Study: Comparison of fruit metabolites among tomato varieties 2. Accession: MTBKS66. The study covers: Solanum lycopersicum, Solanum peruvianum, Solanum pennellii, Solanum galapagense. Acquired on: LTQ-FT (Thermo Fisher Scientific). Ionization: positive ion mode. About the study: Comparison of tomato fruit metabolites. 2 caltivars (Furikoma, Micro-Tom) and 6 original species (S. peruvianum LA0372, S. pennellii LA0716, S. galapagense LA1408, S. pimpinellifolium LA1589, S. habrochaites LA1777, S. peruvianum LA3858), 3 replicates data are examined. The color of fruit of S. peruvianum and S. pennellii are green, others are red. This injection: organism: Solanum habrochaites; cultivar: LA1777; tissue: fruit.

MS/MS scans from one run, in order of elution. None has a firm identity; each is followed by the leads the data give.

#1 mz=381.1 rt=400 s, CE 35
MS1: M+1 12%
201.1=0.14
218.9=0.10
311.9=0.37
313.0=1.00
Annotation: Reads as inorganic or metal-containing ion. This scan alone may not settle the call.

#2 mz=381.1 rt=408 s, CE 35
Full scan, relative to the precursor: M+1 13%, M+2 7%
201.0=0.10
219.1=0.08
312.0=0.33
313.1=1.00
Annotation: Reads as inorganic or metal-containing ion. This scan alone may not settle the call.

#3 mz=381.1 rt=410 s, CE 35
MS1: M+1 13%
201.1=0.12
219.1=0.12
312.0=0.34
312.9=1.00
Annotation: Reads as inorganic or metal-containing ion. This scan alone may not settle the call.

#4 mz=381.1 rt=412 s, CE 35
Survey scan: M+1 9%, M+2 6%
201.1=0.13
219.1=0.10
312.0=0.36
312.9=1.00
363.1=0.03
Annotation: Reads as inorganic or metal-containing ion.

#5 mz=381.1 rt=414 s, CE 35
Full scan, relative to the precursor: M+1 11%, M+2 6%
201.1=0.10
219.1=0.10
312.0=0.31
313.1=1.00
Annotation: Reads as inorganic or metal-containing ion. This scan alone may not settle the call.

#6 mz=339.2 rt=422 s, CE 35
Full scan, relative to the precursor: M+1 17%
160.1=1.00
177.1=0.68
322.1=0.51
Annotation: Composition C16H23N2O6+; not identified further. This scan alone may not settle the call.

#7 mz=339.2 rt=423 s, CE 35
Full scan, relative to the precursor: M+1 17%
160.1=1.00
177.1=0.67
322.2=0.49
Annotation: Composition C16H23N2O6+; not identified further. This scan alone may not settle the call.

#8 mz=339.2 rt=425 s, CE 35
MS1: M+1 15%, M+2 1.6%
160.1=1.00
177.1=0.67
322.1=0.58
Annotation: Composition C16H23N2O6+; not identified further. This scan alone may not settle the call.

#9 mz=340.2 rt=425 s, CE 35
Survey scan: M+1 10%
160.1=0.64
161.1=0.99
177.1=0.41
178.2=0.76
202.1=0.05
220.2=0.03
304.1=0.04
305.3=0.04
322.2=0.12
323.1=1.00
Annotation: Likely formula C16H22N2O6 ([M+H]+, ion C16H23N2O6+). What was isolated is the M+1 isotope of that ion.

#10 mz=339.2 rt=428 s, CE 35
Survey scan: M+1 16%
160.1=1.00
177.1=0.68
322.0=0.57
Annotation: Composition C16H23N2O6+; not identified further. This scan alone may not settle the call.

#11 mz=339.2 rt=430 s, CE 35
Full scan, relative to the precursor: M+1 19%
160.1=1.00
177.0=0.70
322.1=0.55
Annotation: Composition C16H23N2O6+; not identified further. This scan alone may not settle the call.

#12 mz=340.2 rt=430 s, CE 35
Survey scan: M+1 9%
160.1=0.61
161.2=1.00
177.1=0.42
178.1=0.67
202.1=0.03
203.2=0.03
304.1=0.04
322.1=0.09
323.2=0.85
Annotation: Ion formula probably C16H23N2O6+. What was isolated is the M+1 isotope of that ion.

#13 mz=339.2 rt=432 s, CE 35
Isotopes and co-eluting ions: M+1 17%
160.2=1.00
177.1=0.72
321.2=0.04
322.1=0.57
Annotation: Likely formula C16H22N2O6 ([M+H]+, ion C16H23N2O6+). This scan alone may not settle the call.
Chance of each structure for C16H22N2O6 [M+H]+: NCCc1c[nH]c2ccc(OC3OC(CO)C(O)C(O)C3O)cc12 (in silico) (8%); NCCc1cn(C2CC(O)C(O)C(O)(CO)O2)c2ccc(O)cc12 (3%); not listed (89%)

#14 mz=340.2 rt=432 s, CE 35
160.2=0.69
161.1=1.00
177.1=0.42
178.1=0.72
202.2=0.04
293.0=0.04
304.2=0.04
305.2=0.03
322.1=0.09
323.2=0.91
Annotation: Ion formula probably C16H23N2O6+. What was isolated is the M+1 isotope of that ion.

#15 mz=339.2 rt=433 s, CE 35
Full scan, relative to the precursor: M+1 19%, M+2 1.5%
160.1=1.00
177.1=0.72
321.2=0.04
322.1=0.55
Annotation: Composition C16H23N2O6+; not identified further. This scan alone may not settle the call.
